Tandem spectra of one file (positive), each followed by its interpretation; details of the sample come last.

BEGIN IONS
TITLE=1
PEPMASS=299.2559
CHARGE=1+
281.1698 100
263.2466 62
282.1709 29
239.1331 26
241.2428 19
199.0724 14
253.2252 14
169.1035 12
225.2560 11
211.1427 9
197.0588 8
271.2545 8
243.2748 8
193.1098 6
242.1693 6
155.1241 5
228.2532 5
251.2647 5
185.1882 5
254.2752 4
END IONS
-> Tentative composition C18H35O3+. This ion alone may not settle the call. Some main peaks are unassigned, so the spectrum may be mixed. Retention 1523 s.

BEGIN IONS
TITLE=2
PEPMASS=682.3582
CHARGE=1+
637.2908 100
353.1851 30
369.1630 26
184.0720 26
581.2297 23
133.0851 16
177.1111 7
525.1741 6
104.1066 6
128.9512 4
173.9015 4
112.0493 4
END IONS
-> Small ions: 133.0851 C6H13O3+, 104.1066 C5H14NO+. Often a marker: 133.0851 (polyethylene glycol unit); isomers are possible. Candidate ion formulas, none certain: C44H48N3O4+ 0.13. Retention 1603 s.

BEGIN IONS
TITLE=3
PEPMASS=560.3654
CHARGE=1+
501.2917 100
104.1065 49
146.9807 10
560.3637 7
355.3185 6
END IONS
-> Ion C27H56NNaO7P+, likely [M+Na]+ of C27H56NO7P; structure open. Retention 1565 s.
Assigned peaks: 104.1065: C5H14NO+ | 146.9807: C2H5NaO4P+ | 355.3185: C22H43O3+ | 501.2917: C24H47NaO7P+ (loss of C3H9N) | 560.3637: precursor

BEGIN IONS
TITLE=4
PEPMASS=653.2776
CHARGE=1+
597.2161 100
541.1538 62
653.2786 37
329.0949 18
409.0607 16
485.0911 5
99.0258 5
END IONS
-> Mass differences fit C4H8 to 597.2161. Candidate ion formulas, none certain: C29H49O14S+ 0.33; C36H42N2NaO8+ 0.19. Retention 1638 s.

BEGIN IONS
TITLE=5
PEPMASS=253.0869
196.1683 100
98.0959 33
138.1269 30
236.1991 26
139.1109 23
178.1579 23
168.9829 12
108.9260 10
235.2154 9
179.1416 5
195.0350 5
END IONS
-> Small ions: 139.1109 C9H15O+. Retention 1642 s.

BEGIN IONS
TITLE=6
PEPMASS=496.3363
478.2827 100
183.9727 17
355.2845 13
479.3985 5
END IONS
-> Composition C24H51NO7P+; not identified further. A better scan would help confirm this. Some main peaks are unassigned, so the spectrum may be mixed. Retention 1570 s.

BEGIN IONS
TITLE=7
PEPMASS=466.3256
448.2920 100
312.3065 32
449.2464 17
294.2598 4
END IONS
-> Composition C23H49NO6P+; not identified further. Class: Glycerophospholipids. A better scan would help confirm this. Retention 1621 s.

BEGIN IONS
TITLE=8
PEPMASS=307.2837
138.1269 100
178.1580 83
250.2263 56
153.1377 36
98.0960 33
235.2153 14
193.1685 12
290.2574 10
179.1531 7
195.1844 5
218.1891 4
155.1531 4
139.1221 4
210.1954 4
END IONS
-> Tentatively CCC1CC(=NN=C2CC(C)(C)NC(C)(C)C2)CC(C)(C)N1 or a related isomer (C18H34N4, [M+H]+). Retention 1670 s.
Candidates for C18H34N4 [M+H]+, with the chance of each: 22% CC1(C)CC(=NN=C2CC(C)(C)NC(C)(C)C2)CC(C)(C)N1 | 9% CCC1CC(=NN=C2CC(C)(C)NC(C)(C)C2)CC(C)(C)N1 | 69% other
Assigned peaks: 98.0960: C6H12N+ | 138.1269: C9H16N+ (loss of C9H19N3) | 139.1221: C8H15N2+ (loss of C10H20N2) | 153.1377: C9H17N2+ (loss of C9H18N2) | 155.1531: C9H19N2+ (loss of C9H16N2) | 178.1580: C12H20N+ (loss of C6H15N3) | 179.1531: C11H19N2+ (loss of C7H16N2) | 193.1685: C12H21N2+ (loss of C6H14N2) | 195.1844: C12H23N2+ (loss of C6H12N2) | 210.1954: C12H24N3+ (loss of C6H11N) | 218.1891: C15H24N+ (loss of C3H11N3) | 235.2153: C15H27N2+ (loss of C3H8N2) | 250.2263: C15H28N3+ (loss of C3H7N) | 290.2574: C18H32N3+ (loss of NH3)

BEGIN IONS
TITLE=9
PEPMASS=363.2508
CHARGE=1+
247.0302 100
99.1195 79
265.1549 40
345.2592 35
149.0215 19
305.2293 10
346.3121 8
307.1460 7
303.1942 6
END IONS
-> Tentative composition C22H35O4+. A better scan would help confirm this. Some main peaks are unassigned, so the spectrum may be mixed. Retention 1528 s.

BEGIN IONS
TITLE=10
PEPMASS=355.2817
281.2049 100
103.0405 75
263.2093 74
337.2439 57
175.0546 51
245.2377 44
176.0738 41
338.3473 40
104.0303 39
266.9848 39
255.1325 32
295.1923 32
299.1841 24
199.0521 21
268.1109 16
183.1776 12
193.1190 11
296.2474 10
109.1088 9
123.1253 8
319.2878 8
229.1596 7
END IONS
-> Composition C21H39O4+; not identified further. A better scan would help confirm this. Some main peaks are unassigned, so the spectrum may be mixed. Retention 1487 s.

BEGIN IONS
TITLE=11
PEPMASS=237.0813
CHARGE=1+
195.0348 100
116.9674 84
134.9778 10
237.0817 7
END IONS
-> Reads as calcium adduct ion (CaC8H21O3S+). Retention 1524 s.

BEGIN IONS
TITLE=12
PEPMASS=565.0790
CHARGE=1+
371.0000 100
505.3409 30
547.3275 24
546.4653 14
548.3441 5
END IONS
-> Tentatively dTDP-D-glucose, Cc1cn(C2CC(O)C(COP(=O)(O)OP(=O)(O)OC3OC(CO)C(O)C(O)C3O)O2)c(=O)[nH]c1=O or a related isomer (C16H26N2O16P2, [M+H]+). Retention 1563 s.
Candidates for C16H26N2O16P2 [M+H]+, with the chance of each: 56% dTDP-D-glucose, Cc1cn(C2CC(O)C(COP(=O)(O)OP(=O)(O)OC3OC(CO)C(O)C(O)C3O)O2)c(=O)[nH]c1=O | 44% other
Assigned peaks: 371.0000: C10H12O13P+ (loss of C6H15N2O3P)

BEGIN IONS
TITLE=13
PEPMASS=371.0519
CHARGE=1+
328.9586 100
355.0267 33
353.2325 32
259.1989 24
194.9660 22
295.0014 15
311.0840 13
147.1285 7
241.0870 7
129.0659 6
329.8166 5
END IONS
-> Reads as metal adduct ion. A better scan would help confirm this. Retention 1560 s.

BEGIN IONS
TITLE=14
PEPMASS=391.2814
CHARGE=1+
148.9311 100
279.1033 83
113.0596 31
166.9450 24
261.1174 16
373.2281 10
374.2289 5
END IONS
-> Tentative composition C24H39O4+. Some main peaks are unassigned, so the spectrum may be mixed. Retention 1535 s.

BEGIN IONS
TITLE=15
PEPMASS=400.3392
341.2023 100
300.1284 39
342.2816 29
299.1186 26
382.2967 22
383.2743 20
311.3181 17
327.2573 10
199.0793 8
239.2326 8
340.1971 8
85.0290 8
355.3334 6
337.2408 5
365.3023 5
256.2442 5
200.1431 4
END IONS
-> Tentative composition C23H46NO4+. Some main peaks are unassigned, so the spectrum may be mixed. Retention 1518 s.

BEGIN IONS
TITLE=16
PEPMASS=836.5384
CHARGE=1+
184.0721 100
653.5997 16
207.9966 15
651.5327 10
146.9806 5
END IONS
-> Tentatively CCCc1oc(CCCCCCCCC(=O)OCC(COP(=O)([O-])OCC[N+](C)(C)C)OC(=O)CCCC=CCC=CCC=CCC=CCCCCCO)c(C)c1C or a related isomer (C46H78NO10P, [M+H]+). Retention 1687 s.
Assigned peaks: 184.0721: C5H15NO4P+ | 651.5327: C43H71O4+ (loss of C3H8NO6P)

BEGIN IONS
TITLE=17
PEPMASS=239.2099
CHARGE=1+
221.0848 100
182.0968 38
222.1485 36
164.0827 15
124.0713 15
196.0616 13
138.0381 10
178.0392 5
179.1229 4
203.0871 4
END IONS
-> Composition C14H27N2O+; not identified further. A better scan would help confirm this. Some main peaks are unassigned, so the spectrum may be mixed. Retention 1516 s.

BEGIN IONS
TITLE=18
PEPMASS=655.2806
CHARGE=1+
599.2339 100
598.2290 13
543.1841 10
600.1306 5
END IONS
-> Candidate ion formulas, none certain: C34H43N2O11+ 0.16. Retention 1646 s.

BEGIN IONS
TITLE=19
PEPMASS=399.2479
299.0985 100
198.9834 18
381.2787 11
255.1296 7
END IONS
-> Composition C18H40O7P+; not identified further. A better scan would help confirm this. Some main peaks are unassigned, so the spectrum may be mixed. Retention 1615 s.

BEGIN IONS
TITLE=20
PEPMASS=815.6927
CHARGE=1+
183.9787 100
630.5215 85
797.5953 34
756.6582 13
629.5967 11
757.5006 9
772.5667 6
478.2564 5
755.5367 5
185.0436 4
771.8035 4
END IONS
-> Tentative composition C47H96N2O6P+. Retention 1529 s.

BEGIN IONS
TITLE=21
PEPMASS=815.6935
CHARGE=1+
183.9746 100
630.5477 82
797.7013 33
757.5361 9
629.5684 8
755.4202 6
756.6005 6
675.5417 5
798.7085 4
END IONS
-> Tentative composition C47H96N2O6P+. Retention 1669 s.

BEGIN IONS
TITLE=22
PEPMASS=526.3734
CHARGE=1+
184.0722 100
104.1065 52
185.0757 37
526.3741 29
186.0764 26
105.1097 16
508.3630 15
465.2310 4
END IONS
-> Tentative composition C26H55NO7P+. The selected precursor is its M+2 isotope peak. Retention 1533 s.

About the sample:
Source: Mus musculus
Preparation in this study: Modified Folch chloroform-methanol-water extraction; lipid layer in methanol; nanoUPLC HSS T3 column, 90 min gradient; Velos Orbitrap, HCD and CID, positive mode.
Study design: Lipidomics of mouse lungs during normal postnatal development, comparing post-natal day 7, day 14 and adult animals. Lipid fractions from a modified Folch extraction were analysed by LC-MS/MS.
Sample metadata: material: lung; method: LC-MS/MS lipidomics, HSS T3 column, Velos Orbitrap, positive mode; strain: C57BL/6J
Title: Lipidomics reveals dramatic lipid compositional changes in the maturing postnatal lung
